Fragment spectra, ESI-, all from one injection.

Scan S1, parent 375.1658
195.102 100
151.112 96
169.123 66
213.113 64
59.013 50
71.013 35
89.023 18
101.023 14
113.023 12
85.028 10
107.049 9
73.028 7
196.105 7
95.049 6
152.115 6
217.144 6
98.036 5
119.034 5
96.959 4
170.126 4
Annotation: Tentative composition C17H27O9-. This spectrum alone may not be enough to confirm it. Collision energy 27.5.

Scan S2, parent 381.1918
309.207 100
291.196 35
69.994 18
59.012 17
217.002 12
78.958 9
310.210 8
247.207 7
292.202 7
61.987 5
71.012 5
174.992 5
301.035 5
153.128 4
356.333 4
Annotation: Tentative composition C20H29O7-. This spectrum alone may not be enough to confirm it. Collision energy 27.5.

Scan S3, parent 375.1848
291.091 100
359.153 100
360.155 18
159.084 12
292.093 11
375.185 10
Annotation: Ranked ion formulas (unconfirmed): C18H31O6S- (49% of fragment height). Collision energy 27.5.

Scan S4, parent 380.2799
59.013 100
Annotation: Tentative composition C22H38NO4-. Collision energy 27.5.

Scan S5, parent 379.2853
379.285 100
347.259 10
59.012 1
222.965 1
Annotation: C23H39O4-; most likely C23H40O4 as [M-H]-. No structure assigned. Collision energy 27.5.
Possible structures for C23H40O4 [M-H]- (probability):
CCCCCCCCCCCCCCCCC1(O)C=CC(=O)C1C(=O)OC (0.12)
COC(=O)C1(C)CCCC2(C)C3CCC(C(C)C)C(CO)C3C(CO)CC12 (0.04)
not listed (0.84)

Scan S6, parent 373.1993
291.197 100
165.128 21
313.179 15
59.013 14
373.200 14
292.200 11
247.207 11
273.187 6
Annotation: Losses from the precursor: C2H4O2 to 313.179. Collision energy 27.5.

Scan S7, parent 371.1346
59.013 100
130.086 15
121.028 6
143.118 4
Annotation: The ion is C17H23O9-. Collision energy 27.5.

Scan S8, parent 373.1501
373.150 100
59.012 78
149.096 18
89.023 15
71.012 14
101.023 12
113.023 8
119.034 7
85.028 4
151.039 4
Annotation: Tentative composition C17H25O9-. This spectrum alone may not be enough to confirm it. Collision energy 27.5.

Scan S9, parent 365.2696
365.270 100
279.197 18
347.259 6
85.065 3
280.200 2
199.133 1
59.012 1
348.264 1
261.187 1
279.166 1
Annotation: Ranked ion formulas (unconfirmed): C22H37O4- (49% of fragment height). Under C22H37O4-: assigned ions: 347.259 C22H35O3-, 279.197 C17H27O3-, 261.187 C17H25O2-. Losses from the precursor: H2O to 347.259. Collision energy 27.5.

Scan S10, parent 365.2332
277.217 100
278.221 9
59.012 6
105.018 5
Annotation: Tentative composition C21H33O5-. This spectrum alone may not be enough to confirm it. Collision energy 27.5.

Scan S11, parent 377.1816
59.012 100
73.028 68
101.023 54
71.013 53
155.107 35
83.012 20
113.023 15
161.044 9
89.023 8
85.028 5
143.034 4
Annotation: C17H29O9-; most likely C17H30O9 as [M-H]-. No structure assigned. Collision energy 27.5.

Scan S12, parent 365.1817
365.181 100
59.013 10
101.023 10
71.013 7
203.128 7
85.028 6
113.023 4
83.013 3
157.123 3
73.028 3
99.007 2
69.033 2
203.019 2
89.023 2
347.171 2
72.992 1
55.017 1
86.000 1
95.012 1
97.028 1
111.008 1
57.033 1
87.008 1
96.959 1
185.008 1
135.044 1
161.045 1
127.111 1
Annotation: Losses from the precursor: H2O to 347.171, C6H10O5 to 203.128. Collision energy 27.5.

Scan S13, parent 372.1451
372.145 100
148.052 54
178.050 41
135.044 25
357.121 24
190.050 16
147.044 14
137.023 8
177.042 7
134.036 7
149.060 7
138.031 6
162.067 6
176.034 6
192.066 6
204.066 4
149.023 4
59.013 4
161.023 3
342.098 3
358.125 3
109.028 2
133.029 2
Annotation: Fragment formulas: 342.098 C18H16NO6-, 204.066 C11H10NO3-, 149.060 C9H9O2-. C20H22NO6-; most likely C20H23NO6 as [M-H]-. No structure assigned. Collision energy 27.5.

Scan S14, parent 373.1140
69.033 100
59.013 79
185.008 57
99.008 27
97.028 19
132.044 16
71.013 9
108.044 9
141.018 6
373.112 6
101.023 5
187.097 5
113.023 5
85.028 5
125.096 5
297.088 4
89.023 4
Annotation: The ion is C16H21O10-. Collision energy 27.5.

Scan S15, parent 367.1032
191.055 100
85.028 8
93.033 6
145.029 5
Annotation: Tentative composition C17H19O9-. This spectrum alone may not be enough to confirm it. Collision energy 27.5.
Possible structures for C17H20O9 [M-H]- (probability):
3-O-Feruloylquinic acid, COc1cc(C=CC(=O)OC2CC(O)(C(=O)O)CC(O)C2O)ccc1O (0.20)
4-Feruloylquinic acid, COc1cc(C=CC(=O)OC2C(O)CC(O)(C(=O)O)CC2O)ccc1O (0.13)
COc1ccc(C=CC(=O)OC2C(O)CC(O)(C(=O)O)CC2O)cc1O (0.07)
COc1ccc(C=CC(=O)OC2CC(O)(C(=O)O)CC(O)C2O)cc1O (0.05)
Methyl chlorogenate, COC(=O)C1(O)CC(O)C(O)C(OC(=O)C=Cc2ccc(O)c(O)c2)C1 (0.04)
not listed (0.51)

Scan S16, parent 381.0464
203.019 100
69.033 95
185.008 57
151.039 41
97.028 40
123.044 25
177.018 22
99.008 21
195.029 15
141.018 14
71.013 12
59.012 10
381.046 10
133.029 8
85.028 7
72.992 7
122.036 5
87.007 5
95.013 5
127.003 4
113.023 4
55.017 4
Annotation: Main product ions: 203.019 C7H7O7-, 151.039 C8H7O3-. The ion is C16H13O11-. Collision energy 27.5.

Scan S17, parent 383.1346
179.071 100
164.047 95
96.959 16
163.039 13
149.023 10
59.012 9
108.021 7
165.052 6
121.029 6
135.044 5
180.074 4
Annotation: Tentative composition C18H23O9-. This spectrum alone may not be enough to confirm it. Collision energy 27.5.

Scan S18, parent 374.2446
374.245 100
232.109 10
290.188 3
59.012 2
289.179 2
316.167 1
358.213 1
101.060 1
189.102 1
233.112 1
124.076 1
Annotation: Fragment formulas: 316.167 C17H22N3O3-, 290.188 C16H24N3O2-, 232.109 C12H14N3O2-. Tentatively CC(C)(C)C(=O)Nc1cc(NC(=O)C(C)(C)C)cc(NC(=O)C(C)(C)C)c1 (C21H33N3O3, [M-H]-). Likely class: Benzene and substituted derivatives. Collision energy 27.5.
Possible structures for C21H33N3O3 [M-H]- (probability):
CC(C)(C)C(=O)Nc1cc(NC(=O)C(C)(C)C)cc(NC(=O)C(C)(C)C)c1 (0.64)
CC(C)(C)C(=O)Nc1ccc(NC(=O)C(C)(C)C)c(NC(=O)C(C)(C)C)c1 (0.03)
not listed (0.33)

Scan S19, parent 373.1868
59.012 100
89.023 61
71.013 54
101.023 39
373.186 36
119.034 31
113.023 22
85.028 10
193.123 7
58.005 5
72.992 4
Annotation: Tentative composition C18H29O8-. This spectrum alone may not be enough to confirm it. Collision energy 27.5.

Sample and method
Study organism: Portulaca oleracea
MS platform: Q Exactive
Project: Reference metabolome of Portulaca oleracea, several tissues, redundant spectra removed
